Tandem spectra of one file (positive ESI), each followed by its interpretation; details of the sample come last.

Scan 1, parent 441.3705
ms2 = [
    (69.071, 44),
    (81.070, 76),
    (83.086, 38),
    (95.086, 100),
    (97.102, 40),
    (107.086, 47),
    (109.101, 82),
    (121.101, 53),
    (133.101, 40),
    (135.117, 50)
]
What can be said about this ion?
Fragments with one fitting formula: 135.117 C10H15+, 133.101 C10H13+, 109.101 C8H13+, 107.086 C8H11+, 97.102 C7H13+, 95.086 C7H11+, 83.086 C6H11+, 81.070 C6H9+, 69.071 C5H9+. It comes off at 7.9 min.

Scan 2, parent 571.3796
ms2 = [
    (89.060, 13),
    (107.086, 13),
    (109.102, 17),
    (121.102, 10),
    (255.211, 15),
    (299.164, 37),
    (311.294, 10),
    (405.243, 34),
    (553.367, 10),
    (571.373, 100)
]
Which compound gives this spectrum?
Fragments with one fitting formula: 109.102 C8H13+, 107.086 C8H11+, 89.060 C4H9O2+. It comes off at 7.9 min.

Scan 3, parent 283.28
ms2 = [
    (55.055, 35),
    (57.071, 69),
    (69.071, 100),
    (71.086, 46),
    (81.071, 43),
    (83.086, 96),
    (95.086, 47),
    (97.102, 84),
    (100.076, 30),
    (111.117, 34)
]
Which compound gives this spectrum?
Fragments with one fitting formula: 83.086 C6H11+, 81.071 C6H9+. It comes off at 7.9 min.

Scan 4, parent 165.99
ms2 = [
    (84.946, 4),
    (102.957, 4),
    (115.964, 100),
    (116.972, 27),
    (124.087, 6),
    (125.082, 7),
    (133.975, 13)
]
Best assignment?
Reads as inorganic or metal-containing ion. It comes off at 7.9 min.

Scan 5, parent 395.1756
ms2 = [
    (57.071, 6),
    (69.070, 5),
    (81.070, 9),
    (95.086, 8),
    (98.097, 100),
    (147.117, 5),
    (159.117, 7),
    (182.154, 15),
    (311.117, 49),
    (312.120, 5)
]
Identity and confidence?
Fragments with one fitting formula: 159.117 C12H15+, 147.117 C11H15+, 98.097 C6H12N+, 95.086 C7H11+, 81.070 C6H9+, 69.070 C5H9+. It comes off at 7.9 min.

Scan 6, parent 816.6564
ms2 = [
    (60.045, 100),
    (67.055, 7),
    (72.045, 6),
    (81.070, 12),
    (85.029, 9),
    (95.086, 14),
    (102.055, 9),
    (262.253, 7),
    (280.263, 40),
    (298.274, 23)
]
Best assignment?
Fragments with one fitting formula: 102.055 C4H8NO2+, 95.086 C7H11+, 85.029 C4H5O2+, 81.070 C6H9+, 72.045 C3H6NO+, 67.055 C5H7+. It comes off at 7.9 min.

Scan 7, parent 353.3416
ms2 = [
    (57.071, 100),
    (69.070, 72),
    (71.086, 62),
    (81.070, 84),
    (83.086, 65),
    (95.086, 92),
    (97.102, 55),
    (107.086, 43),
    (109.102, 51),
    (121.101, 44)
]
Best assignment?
Fragments with one fitting formula: 109.102 C8H13+, 107.086 C8H11+, 97.102 C7H13+, 95.086 C7H11+, 83.086 C6H11+, 81.070 C6H9+, 71.086 C5H11+, 69.070 C5H9+. It comes off at 7.9 min.

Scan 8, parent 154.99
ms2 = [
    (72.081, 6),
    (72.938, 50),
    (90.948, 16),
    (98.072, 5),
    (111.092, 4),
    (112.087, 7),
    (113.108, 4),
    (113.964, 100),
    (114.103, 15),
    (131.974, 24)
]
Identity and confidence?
Reads as inorganic or metal-containing ion. It comes off at 8.0 min.

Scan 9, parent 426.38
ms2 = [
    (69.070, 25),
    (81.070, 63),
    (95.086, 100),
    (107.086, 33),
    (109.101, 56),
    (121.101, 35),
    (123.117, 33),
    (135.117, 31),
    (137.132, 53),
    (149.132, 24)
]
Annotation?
Tentative composition C30H49O+. The selected precursor is its M+1 isotope peak. It comes off at 8.0 min.

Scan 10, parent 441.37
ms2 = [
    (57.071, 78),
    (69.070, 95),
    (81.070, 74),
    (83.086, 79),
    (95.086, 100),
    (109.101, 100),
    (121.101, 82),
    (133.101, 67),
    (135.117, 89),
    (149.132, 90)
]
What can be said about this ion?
Fragments with one fitting formula: 149.132 C11H17+, 135.117 C10H15+, 133.101 C10H13+, 109.101 C8H13+, 95.086 C7H11+, 83.086 C6H11+, 81.070 C6H9+, 69.070 C5H9+. It comes off at 8.0 min.

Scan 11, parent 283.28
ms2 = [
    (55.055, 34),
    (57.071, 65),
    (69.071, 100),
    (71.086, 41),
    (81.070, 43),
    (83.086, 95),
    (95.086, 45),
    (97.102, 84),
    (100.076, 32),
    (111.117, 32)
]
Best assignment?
Fragments with one fitting formula: 83.086 C6H11+, 81.070 C6H9+, 71.086 C5H11+, 69.071 C5H9+. It comes off at 8.0 min.

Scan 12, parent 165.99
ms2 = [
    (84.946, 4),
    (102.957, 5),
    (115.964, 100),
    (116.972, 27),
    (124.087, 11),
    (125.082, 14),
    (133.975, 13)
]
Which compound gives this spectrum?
Reads as inorganic or metal-containing ion. It comes off at 8.0 min.

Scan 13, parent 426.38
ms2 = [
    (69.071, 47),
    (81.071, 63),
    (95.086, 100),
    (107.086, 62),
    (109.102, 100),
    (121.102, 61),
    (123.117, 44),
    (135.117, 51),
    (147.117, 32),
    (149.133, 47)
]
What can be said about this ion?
Tentative composition C30H49O+. The selected precursor is its M+1 isotope peak. It comes off at 8.0 min.

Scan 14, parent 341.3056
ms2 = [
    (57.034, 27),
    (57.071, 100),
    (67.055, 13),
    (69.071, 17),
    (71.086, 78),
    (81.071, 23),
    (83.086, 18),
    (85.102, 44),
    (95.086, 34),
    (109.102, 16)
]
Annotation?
Fragments with one fitting formula: 109.102 C8H13+, 95.086 C7H11+, 85.102 C6H13+, 83.086 C6H11+, 81.071 C6H9+. It comes off at 8.0 min.

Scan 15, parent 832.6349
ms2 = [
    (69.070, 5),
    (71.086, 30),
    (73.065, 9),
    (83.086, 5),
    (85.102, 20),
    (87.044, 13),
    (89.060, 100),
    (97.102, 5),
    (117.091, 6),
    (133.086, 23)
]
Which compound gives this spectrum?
Fragments with one fitting formula: 133.086 C6H13O3+, 117.091 C6H13O2+, 89.060 C4H9O2+, 87.044 C4H7O2+, 85.102 C6H13+, 73.065 C4H9O+, 71.086 C5H11+, 69.070 C5H9+. It comes off at 8.1 min.

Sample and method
Sample origin: Euphorbiaceae
MS platform: Q-Exactive Plus
Preparation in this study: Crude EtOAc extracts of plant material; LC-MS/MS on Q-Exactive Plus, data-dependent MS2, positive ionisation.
Extract: ethyl acetate
Material: plant crude extract
Method: Q-Exactive Plus, ddMS2, positive mode
Setting: New Caledonia
Title: New Caledonian Euphorbiaceae part2
